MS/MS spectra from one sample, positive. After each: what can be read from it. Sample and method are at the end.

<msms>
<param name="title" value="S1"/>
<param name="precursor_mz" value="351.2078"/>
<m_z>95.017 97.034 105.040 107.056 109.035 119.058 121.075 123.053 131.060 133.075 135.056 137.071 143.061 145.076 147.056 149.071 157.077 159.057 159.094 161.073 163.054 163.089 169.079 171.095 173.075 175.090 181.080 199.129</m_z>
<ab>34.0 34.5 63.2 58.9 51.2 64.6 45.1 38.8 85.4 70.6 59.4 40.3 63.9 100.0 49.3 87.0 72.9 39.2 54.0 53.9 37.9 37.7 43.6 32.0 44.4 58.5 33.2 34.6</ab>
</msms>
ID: Small ions: 143.061 C9H7N2+, 137.071 C7H9N2O+, 133.075 C8H9N2+, 131.060 C8H7N2+. Eluted at 0.7 min.

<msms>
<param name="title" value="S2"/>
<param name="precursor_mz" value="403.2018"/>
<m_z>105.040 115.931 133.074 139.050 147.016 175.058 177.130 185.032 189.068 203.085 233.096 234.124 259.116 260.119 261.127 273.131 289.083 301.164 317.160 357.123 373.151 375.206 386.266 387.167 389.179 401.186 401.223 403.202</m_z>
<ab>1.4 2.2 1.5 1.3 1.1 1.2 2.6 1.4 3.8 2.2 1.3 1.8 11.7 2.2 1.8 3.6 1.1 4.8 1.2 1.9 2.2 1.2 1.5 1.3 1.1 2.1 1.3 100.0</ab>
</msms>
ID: Neutral losses: CO to 375.206. Small ions: 139.050 C6H7N2O2+. Eluted at 1.5 min.

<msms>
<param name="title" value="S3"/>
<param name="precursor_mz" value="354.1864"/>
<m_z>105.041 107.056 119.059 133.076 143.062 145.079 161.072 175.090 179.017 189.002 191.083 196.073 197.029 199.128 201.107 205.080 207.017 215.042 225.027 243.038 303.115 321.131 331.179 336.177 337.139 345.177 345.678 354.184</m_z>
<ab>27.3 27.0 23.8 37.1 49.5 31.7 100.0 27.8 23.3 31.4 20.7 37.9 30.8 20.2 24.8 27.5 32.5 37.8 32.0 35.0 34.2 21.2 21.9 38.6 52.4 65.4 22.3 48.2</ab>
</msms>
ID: Small ions: 133.076 C8H9N2+. Eluted at 2.1 min.

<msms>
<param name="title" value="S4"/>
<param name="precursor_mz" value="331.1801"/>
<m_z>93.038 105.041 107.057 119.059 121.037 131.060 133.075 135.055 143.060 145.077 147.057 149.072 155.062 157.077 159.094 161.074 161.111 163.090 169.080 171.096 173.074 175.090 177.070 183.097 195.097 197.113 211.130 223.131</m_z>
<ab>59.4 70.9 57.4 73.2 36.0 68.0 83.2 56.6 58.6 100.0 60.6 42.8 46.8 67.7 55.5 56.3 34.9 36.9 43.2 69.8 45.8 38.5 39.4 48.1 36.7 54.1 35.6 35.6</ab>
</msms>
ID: Small ions: 131.060 C8H7N2+. Eluted at 2.2 min.

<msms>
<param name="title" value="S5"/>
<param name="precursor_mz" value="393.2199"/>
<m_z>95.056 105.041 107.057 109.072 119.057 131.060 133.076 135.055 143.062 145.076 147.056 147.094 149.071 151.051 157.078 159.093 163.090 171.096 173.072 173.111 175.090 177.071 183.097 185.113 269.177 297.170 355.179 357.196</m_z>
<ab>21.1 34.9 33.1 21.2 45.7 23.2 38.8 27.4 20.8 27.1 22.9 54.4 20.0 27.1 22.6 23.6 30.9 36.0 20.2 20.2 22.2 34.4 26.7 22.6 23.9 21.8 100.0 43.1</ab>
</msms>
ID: Small ions: 133.076 C8H9N2+. Eluted at 4.0 min.

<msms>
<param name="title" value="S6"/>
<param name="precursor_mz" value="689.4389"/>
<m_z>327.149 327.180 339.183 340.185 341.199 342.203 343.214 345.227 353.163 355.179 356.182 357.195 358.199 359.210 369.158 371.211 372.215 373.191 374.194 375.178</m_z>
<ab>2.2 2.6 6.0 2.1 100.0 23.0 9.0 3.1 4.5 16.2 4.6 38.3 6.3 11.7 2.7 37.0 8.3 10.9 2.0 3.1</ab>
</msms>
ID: Ranked ion formulas (unconfirmed): C38H61N2O9+ (score 0.23, explains 100%). Eluted at 4.2 min.

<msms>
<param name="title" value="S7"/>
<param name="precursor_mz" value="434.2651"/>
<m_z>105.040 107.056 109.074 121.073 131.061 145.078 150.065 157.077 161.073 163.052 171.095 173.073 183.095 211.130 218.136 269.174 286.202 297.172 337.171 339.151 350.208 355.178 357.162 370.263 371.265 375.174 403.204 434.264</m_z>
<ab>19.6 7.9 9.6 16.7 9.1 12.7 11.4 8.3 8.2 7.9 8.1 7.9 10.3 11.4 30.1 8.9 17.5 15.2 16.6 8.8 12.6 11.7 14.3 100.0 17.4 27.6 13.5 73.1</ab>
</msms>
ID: Small ions: 131.061 C8H7N2+. Eluted at 4.2 min.

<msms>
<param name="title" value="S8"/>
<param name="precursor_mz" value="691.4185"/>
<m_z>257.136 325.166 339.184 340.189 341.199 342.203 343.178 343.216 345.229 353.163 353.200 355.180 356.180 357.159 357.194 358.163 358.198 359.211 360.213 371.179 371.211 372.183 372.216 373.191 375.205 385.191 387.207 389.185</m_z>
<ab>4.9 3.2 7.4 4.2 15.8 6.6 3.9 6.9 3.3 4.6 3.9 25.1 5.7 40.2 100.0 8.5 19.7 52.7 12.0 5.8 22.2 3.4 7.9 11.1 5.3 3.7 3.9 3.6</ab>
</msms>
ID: Ranked ion formulas (unconfirmed): C37H59N2O10+ (score 0.12, explains 93%). Eluted at 4.3 min.

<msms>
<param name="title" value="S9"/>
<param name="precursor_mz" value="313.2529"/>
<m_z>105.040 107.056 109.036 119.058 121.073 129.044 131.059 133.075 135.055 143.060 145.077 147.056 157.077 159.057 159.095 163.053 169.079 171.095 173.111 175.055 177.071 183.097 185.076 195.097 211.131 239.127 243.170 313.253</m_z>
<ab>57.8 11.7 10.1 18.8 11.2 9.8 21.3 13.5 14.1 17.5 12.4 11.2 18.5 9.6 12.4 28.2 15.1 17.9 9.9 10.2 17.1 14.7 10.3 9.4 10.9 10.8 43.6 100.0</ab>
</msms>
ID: Unassigned. Eluted at 4.3 min.

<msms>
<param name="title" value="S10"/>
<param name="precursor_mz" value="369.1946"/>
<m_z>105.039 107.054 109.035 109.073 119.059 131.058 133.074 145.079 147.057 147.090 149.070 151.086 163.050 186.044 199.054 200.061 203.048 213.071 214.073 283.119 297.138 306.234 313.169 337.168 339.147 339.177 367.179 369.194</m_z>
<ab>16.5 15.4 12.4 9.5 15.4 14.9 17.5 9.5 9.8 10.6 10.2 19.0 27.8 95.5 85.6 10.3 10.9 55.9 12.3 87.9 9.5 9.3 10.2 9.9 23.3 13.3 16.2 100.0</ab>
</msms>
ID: Neutral losses: CH4O to 337.168. Small ions: 151.086 C8H11N2O+. Eluted at 4.4 min.

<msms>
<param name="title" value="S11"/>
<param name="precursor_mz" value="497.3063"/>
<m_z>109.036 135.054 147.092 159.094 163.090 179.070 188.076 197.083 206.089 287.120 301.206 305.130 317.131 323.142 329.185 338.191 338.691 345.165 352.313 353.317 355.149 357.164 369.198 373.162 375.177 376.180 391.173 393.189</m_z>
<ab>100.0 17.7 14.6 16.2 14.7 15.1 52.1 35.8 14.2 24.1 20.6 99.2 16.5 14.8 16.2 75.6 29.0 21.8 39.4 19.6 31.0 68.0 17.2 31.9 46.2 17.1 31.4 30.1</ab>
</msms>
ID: Unassigned. Eluted at 4.6 min.

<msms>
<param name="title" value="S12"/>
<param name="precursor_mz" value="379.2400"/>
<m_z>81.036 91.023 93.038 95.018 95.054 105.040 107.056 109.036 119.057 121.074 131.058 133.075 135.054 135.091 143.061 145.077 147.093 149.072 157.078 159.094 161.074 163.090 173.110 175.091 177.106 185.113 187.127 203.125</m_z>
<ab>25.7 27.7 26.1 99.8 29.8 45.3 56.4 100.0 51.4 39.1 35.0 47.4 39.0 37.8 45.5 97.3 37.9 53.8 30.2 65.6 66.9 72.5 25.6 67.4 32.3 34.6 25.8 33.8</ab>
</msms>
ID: Small ions: 143.061 C9H7N2+, 135.091 C8H11N2+. Eluted at 4.9 min.

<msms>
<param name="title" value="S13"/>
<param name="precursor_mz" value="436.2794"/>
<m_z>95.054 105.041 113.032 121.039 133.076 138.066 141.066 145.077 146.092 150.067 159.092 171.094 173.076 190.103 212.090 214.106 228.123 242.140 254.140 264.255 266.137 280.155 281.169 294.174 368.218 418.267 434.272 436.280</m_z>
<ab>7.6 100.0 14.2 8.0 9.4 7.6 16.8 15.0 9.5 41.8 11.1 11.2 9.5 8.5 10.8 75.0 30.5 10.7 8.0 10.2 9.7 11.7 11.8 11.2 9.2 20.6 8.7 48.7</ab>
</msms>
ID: Small ions: 159.092 C10H11N2+, 146.092 C5H12N3O2+, 141.066 C6H9N2O2+, 138.066 C6H8N3O+, 133.076 C8H9N2+. Eluted at 5.1 min.

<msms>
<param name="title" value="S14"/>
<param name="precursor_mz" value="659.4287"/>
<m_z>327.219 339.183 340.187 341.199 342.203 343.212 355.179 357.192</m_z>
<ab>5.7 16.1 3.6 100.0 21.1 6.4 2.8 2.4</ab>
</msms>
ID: Ranked ion formulas (unconfirmed): C37H59N2O8+ (score 0.10, explains 94%). Eluted at 5.3 min.

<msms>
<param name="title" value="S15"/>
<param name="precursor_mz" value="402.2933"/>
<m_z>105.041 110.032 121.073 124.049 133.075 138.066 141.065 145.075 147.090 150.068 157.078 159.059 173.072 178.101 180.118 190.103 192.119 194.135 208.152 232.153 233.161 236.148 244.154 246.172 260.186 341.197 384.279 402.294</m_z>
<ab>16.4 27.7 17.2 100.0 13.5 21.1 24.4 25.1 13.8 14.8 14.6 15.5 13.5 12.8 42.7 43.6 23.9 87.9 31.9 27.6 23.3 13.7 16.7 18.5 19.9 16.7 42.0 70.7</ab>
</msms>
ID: Small ions: 138.066 C6H8N3O+. Eluted at 5.3 min.

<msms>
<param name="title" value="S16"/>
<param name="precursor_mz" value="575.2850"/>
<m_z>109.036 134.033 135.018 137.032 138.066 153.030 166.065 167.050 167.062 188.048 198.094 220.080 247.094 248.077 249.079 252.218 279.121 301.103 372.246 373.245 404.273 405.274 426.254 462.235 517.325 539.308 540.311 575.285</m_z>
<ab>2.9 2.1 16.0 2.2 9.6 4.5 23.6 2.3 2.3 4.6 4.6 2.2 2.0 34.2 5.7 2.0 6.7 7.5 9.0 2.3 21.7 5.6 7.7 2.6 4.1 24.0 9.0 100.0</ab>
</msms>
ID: Neutral losses: HCl to 539.308. Small ions: 153.030 C6H5N2O3+, 138.066 C6H8N3O+. Eluted at 6.9 min.

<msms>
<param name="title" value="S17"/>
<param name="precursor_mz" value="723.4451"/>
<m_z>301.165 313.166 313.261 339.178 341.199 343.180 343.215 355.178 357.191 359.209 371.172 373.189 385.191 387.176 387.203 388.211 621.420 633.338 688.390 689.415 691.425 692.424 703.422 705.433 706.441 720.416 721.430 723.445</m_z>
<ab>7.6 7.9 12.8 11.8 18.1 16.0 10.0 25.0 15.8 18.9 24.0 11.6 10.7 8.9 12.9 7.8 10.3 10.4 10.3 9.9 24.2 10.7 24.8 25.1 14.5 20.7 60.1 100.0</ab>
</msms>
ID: Neutral losses: H2O to 705.433. Ranked ion formulas (unconfirmed): C38H63N2O11+ (score 0.34, explains 75%). Eluted at 7.3 min.

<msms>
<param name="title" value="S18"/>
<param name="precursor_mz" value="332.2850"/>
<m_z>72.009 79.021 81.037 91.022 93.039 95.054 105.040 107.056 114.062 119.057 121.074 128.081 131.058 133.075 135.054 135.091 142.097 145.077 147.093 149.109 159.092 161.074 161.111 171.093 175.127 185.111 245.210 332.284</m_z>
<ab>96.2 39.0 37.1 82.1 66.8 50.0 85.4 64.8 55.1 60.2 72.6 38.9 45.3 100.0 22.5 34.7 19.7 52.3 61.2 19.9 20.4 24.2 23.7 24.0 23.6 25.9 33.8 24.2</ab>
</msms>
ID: Unassigned. Eluted at 7.5 min.

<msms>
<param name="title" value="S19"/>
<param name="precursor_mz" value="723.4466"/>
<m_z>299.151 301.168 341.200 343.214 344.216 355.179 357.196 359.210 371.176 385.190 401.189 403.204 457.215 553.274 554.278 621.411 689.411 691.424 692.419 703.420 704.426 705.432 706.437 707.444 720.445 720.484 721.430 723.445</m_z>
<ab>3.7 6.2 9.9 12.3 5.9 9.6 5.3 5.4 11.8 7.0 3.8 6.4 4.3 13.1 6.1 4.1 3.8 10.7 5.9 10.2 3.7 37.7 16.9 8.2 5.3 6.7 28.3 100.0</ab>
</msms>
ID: Tentative composition C41H64NaO9+. Eluted at 7.7 min.

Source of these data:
Organism: Sarcophyton trocheliophorum
Acquired on: maXis
Preparation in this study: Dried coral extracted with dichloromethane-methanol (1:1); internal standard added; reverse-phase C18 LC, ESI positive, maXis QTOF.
Method: C18 reverse phase, ESI positive, maXis
Extract: dichloromethane-methanol (1:1)
Latitude and longitude as deposited: 7.31 N, 134.52 E
Material: soft coral tissue, dried
Project: Sarcophyton coral samples from Palau
Tags: coral
Accession: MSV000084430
